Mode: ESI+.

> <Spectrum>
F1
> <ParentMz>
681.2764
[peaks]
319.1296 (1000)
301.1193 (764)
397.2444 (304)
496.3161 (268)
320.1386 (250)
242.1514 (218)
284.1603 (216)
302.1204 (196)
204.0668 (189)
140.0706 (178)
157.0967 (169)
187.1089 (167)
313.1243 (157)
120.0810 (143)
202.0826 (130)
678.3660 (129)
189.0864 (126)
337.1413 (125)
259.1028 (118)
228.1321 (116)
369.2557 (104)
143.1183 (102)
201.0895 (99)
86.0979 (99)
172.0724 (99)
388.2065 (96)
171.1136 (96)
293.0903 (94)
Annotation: Low-mass fragments fit 120.0810 C8H10N+, 86.0979 C5H12N+. Elutes at 3.2 min.

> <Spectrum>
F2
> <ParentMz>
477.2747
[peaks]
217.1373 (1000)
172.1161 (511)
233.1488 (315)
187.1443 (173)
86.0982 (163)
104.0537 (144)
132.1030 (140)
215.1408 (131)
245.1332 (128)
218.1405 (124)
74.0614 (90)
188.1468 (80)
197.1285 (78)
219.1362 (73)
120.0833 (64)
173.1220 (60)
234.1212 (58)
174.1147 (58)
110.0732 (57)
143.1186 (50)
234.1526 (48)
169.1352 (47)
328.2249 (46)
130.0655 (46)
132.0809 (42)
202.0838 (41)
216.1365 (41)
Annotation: Tentatively CCC(C)C(NC(=O)C(N)CCSC)C(=O)NC(C(=O)NC(CC(C)C)C(=O)O)C(C)O or a related isomer (C21H40N4O6S, [M+H]+). Elutes at 3.5 min.
Peak assignments: 74.0614 C3H8NO+ | 104.0537 C4H10NS+ | 130.0655 C9H8N+ | 132.0809 C9H10N+ | 132.1030 C6H14NO2+ | 143.1186 C7H15N2O+ | 169.1352 C9H17N2O+ | 172.1161 C9H18NS+ | 187.1443 C9H19N2O2+ | 197.1285 C10H17N2O2+ | 202.0838 C7H12N3O4+ | 215.1408 C10H19N2O3+ | 217.1373 C10H21N2OS+ | 219.1362 C9H19N2O4+ | 328.2249 C16H30N3O4+

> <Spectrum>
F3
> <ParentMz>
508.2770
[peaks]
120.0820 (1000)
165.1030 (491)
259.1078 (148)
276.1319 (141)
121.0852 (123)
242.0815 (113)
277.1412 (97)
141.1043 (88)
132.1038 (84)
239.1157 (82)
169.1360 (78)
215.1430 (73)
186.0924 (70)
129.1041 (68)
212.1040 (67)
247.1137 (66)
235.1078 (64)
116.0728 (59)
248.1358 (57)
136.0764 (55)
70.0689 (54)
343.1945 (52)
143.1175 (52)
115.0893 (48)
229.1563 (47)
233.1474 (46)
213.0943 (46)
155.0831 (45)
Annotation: Likely formula C24H37N5O7 ([M+H]+, ion C24H38N5O7+). Elutes at 3.0 min.
Peak assignments: 120.0820 C8H10N+ | 136.0764 C8H10NO+ | 155.0831 C7H11N2O2+ | 165.1030 C9H13N2O+ | 186.0924 C12H12NO+ | 212.1040 C9H14N3O3+ | 229.1563 C11H21N2O3+ | 239.1157 C10H15N4O3+ | 242.0815 C14H12NO3+ | 247.1137 C18H15O+ | 248.1358 C8H18N5O4+ | 276.1319 C9H18N5O5+ | 277.1412 C11H21N2O6+ | 343.1945 C22H23N4+

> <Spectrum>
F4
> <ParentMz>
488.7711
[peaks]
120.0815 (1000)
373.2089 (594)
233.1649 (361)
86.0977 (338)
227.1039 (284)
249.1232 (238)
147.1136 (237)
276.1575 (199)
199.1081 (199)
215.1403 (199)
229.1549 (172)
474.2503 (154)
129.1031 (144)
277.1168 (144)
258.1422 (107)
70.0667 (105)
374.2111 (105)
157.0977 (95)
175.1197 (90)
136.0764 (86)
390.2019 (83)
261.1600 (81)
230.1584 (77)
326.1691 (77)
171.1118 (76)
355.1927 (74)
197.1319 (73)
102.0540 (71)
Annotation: Low-mass fragments fit 147.1136 C6H15N2O2+, 120.0815 C8H10N+, 86.0977 C5H12N+. Elutes at 3.3 min.

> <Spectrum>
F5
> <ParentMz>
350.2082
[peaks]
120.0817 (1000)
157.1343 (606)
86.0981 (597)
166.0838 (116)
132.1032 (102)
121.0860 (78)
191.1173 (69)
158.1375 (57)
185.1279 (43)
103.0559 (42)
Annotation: Tentatively Ala-Leu-Phe, CC(C)CC(NC(=O)C(C)N)C(=O)NC(Cc1ccccc1)C(=O)O or a related isomer (C18H27N3O4, [M+H]+). Class: Polypeptides. Elutes at 3.3 min.
Ranked candidates for C18H27N3O4 [M+H]+: Ala-Leu-Phe, CC(C)CC(NC(=O)C(C)N)C(=O)NC(Cc1ccccc1)C(=O)O, p=0.40 | Ala-Ile-Phe, CCC(C)C(NC(=O)C(C)N)C(=O)NC(Cc1ccccc1)C(=O)O, p=0.04 | Ala-Phe-Leu, CC(C)CC(NC(=O)C(Cc1ccccc1)NC(=O)C(C)N)C(=O)O, p=0.03 | not listed, p=0.53
Peak assignments: 120.0817 C8H10N+ | 132.1032 C6H14NO2+ | 157.1343 C8H17N2O+ | 166.0838 C4H12N3O4+

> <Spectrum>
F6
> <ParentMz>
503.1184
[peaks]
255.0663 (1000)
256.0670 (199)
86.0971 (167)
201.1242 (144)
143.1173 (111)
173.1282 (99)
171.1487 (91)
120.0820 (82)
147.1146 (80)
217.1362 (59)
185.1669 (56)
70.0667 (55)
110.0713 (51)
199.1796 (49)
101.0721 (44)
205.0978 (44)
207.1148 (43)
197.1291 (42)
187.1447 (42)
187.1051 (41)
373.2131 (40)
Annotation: Low-mass fragments fit 120.0820 C8H10N+, 110.0713 C5H8N3+, 86.0971 C5H12N+. Elutes at 3.4 min.

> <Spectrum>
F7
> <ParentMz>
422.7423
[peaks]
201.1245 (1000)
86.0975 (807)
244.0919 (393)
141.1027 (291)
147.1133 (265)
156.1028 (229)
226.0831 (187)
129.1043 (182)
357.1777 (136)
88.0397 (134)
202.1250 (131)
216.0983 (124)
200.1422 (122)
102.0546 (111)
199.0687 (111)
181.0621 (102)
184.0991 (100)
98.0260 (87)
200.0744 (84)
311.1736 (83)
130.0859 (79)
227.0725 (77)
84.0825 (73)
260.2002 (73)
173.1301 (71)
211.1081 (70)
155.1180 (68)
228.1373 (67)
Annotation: Low-mass fragments fit 147.1133 C6H15N2O2+, 102.0546 C4H8NO2+, 88.0397 C3H6NO2+, 86.0975 C5H12N+. Elutes at 3.3 min.

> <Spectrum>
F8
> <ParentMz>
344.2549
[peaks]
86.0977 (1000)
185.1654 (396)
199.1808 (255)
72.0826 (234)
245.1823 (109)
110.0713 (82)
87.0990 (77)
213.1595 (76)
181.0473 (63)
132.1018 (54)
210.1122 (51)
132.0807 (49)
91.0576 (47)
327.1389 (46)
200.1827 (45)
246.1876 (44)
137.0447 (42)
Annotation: Tentatively Val-Leu-Ile, CCC(C)C(NC(=O)C(CC(C)C)NC(=O)C(N)C(C)C)C(=O)O or a related isomer (C17H33N3O4, [M+H]+). Elutes at 3.2 min.
Ranked candidates for C17H33N3O4 [M+H]+: Val-Ile-Ile, CCC(C)C(NC(=O)C(NC(=O)C(N)C(C)C)C(C)CC)C(=O)O, p=0.06 | Val-Ile-Leu, CCC(C)C(NC(=O)C(N)C(C)C)C(=O)NC(CC(C)C)C(=O)O, p=0.04 | Val-Leu-Ile, CCC(C)C(NC(=O)C(CC(C)C)NC(=O)C(N)C(C)C)C(=O)O, p=0.03 | not listed, p=0.87
Peak assignments: 86.0977 C5H12N+ | 110.0713 C5H8N3+ | 132.0807 C9H10N+ | 132.1018 C6H14NO2+ | 185.1654 C10H21N2O+ | 199.1808 C11H23N2O+ | 213.1595 C11H21N2O2+

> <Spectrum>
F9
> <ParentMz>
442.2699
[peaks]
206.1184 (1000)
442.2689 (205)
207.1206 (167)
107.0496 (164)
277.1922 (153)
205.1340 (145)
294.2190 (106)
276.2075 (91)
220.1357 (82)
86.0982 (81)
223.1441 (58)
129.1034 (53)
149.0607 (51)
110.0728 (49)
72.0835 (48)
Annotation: Likely formula C25H35N3O4 ([M+H]+, ion C25H36N3O4+). Class: Phenols. Elutes at 3.1 min.
Ranked candidates for C25H35N3O4 [M+H]+: NCCCCN(CCCNC(=O)CCc1ccc(O)cc1)C(=O)CCc1ccc(O)cc1 (in silico), p=0.11 | O=C(CCc1ccc(O)cc1)NCCCCNCCCNC(=O)CCc1ccc(O)cc1 (in silico), p=0.05 | not listed, p=0.84
Peak assignments: 107.0496 C7H7O+ | 129.1034 C6H13N2O+ | 149.0607 C9H9O2+ | 205.1340 C12H17N2O+ | 206.1184 C12H16NO2+ | 220.1357 C13H18NO2+ | 223.1441 C12H19N2O2+ | 276.2075 C16H26N3O+ | 277.1922 C16H25N2O2+ | 294.2190 C16H28N3O2+ | 442.2689 precursor

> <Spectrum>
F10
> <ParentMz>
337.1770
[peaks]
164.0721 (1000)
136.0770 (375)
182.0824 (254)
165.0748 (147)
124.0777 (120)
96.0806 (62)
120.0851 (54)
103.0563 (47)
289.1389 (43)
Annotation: Tentative composition C17H25N2O5+. Elutes at 3.5 min.
Peak assignments: 96.0806 C6H10N+ | 136.0770 C8H10NO+ | 164.0721 C9H10NO2+ | 182.0824 C9H12NO3+

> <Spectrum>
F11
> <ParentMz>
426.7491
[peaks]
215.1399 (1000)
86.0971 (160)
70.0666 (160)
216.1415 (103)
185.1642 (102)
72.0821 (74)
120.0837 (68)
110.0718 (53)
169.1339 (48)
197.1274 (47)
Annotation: Low-mass fragments fit 86.0971 C5H12N+, 72.0821 C4H10N+. Elutes at 3.1 min.

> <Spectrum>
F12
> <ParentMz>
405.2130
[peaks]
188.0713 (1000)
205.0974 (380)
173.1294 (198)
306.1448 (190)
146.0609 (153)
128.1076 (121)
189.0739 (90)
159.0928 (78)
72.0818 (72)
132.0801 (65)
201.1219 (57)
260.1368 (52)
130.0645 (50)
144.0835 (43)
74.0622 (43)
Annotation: [M+H]+ of C20H28N4O5; probably CC(C)C(N)C(=O)NC(C(=O)NC(Cc1c[nH]c2ccccc12)C(=O)O)C(C)O or a near isomer. Class: Polypeptides. Elutes at 3.0 min.
Ranked candidates for C20H28N4O5 [M+H]+: CC(C)C(N)C(=O)NC(C(=O)NC(Cc1c[nH]c2ccccc12)C(=O)O)C(C)O, p=0.73 | not listed, p=0.27
Peak assignments: 72.0818 C4H10N+ | 128.1076 C7H14NO+ | 146.0609 C9H8NO+ | 159.0928 C10H11N2+ | 173.1294 C8H17N2O2+ | 188.0713 C11H10NO2+ | 205.0974 C11H13N2O2+ | 306.1448 C15H20N3O4+

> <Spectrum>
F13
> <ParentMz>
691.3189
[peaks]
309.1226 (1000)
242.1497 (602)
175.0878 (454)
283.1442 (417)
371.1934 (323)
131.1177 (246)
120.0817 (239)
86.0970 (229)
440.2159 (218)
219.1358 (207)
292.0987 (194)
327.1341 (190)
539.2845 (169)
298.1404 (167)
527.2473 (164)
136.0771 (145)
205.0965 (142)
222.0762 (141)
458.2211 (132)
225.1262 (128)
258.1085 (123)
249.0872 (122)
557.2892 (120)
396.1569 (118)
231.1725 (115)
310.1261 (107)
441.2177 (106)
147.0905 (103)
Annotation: Tentative composition C33H47N4O12+. A better scan would help confirm this. Elutes at 3.1 min.
Peak assignments: 86.0970 C5H12N+ | 120.0817 C8H10N+ | 131.1177 C6H15N2O+ | 136.0771 C8H10NO+ | 175.0878 C10H11N2O+ | 219.1358 C9H19N2O4+ | 222.0762 C11H12NO4+ | 225.1262 C14H15N3+• | 231.1725 C11H23N2O3+ | 242.1497 C11H20N3O3+ | 249.0872 C12H13N2O4+ | 258.1085 C10H16N3O5+ | 283.1442 C17H19N2O2+ | 298.1404 C13H20N3O5+ | 327.1341 C18H19N2O4+ | 396.1569 C21H22N3O5+ | 440.2159 C18H34NO11+ | 458.2211 C25H32NO7+ | 557.2892 C30H41N2O8+

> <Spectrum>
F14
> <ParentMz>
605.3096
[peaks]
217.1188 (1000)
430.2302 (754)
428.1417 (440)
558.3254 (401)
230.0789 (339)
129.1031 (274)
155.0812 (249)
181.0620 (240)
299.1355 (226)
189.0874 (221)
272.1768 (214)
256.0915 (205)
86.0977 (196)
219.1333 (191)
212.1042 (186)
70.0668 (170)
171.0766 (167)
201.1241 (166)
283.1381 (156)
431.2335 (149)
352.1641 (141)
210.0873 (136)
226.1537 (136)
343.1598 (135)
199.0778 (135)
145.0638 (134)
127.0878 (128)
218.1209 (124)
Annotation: Low-mass fragments fit 127.0878 C6H11N2O+, 86.0977 C5H12N+. Elutes at 3.0 min.

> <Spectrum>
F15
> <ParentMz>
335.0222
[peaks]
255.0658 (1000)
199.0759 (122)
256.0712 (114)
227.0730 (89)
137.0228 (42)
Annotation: Likely formula C15H10O7S ([M+H]+, ion C15H11O7S+). A better scan would help confirm this. Elutes at 3.4 min.
Ranked candidates for C15H10O7S [M+H]+: Daidzein 4'-sulfate, O=c1c(-c2ccc(OS(=O)(=O)O)cc2)coc2cc(O)ccc12, p=0.17 | [3-(4-hydroxyphenyl)-4-oxochromen-7-yl] hydrogen sulfate, O=c1c(-c2ccc(O)cc2)coc2cc(OS(=O)(=O)O)ccc12, p=0.06 | not listed, p=0.77
Peak assignments: 199.0759 C13H11O2+ | 255.0658 C15H11O4+

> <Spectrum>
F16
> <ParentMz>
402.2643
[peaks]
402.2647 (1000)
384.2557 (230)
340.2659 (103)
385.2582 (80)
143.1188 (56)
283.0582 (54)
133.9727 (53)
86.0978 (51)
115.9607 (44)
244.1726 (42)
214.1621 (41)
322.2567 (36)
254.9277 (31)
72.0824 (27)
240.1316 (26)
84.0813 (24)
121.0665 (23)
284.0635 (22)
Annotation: Tentative composition C24H36NO4+. Elutes at 3.5 min.

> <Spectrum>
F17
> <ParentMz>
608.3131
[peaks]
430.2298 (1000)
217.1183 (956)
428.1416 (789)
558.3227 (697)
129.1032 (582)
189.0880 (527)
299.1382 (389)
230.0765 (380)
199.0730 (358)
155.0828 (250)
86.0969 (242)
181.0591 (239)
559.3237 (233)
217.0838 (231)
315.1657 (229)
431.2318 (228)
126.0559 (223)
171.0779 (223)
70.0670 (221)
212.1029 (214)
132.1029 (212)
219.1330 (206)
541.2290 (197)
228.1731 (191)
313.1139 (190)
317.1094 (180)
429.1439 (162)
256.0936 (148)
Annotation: Low-mass fragments fit 132.1029 C6H14NO2+, 129.1032 C6H13N2O+, 126.0559 C6H8NO2+, 86.0969 C5H12N+. Elutes at 3.0 min.

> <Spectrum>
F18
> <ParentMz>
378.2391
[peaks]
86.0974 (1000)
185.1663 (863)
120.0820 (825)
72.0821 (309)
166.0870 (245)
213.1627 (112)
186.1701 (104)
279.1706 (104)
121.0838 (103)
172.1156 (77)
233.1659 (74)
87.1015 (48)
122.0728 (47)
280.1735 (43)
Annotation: Tentatively Val-Ile-Phe, CCC(C)C(NC(=O)C(N)C(C)C)C(=O)NC(Cc1ccccc1)C(=O)O or a related isomer (C20H31N3O4, [M+H]+). Elutes at 3.4 min.
Ranked candidates for C20H31N3O4 [M+H]+: Val-Leu-Phe, CC(C)CC(NC(=O)C(N)C(C)C)C(=O)NC(Cc1ccccc1)C(=O)O, p=0.19 | Val-Ile-Phe, CCC(C)C(NC(=O)C(N)C(C)C)C(=O)NC(Cc1ccccc1)C(=O)O, p=0.08 | not listed, p=0.73
Peak assignments: 72.0821 C4H10N+ | 86.0974 C5H12N+ | 120.0820 C8H10N+ | 122.0728 C6H8N3+ | 166.0870 C9H12NO2+ | 185.1663 C10H21N2O+ | 233.1659 C14H21N2O+ | 279.1706 C15H23N2O3+

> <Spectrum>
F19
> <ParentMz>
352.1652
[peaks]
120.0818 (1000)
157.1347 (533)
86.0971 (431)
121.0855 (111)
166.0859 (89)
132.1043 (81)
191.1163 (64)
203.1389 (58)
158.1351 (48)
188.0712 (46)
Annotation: Tentatively H-phe-trp-oh, NC(Cc1ccccc1)C(=O)NC(Cc1c[nH]c2ccccc12)C(=O)O or a related isomer (C20H21N3O3, [M+H]+). Class: Carboxylic acids and derivatives. Elutes at 3.3 min.
Ranked candidates for C20H21N3O3 [M+H]+: H-phe-trp-oh, NC(Cc1ccccc1)C(=O)NC(Cc1c[nH]c2ccccc12)C(=O)O, p=0.42 | not listed, p=0.58
Peak assignments: 86.0971 C5H12N+ | 120.0818 C8H10N+ | 188.0712 C11H10NO2+

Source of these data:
Species: Acinonyx jubatus
Acquired on: maXis
Preparation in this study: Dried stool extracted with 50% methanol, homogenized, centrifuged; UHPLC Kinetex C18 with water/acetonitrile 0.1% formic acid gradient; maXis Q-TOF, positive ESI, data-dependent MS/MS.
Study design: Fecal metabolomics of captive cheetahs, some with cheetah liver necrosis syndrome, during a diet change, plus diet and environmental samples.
Material: feces
Health: healthy
Treatment: Special Beef diet
Data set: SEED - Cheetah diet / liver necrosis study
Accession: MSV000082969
